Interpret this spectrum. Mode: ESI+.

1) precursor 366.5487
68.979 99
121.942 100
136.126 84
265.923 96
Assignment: Likely inorganic or metal-containing ion. Elutes at 11.1 min. Energy setting: 35.

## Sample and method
Instrument: Q Exactive
Setting: Puget Sound seawater, 8 m depth, summer
Method: HILIC positive mode DDA
Time: 6 hours
Dose: 90 nM
Latitude and longitude as deposited: 48.15 N, 123.01 W
Material: marine particulate matter on filter
Treatment: 13C7,15N-labelled homarine
Data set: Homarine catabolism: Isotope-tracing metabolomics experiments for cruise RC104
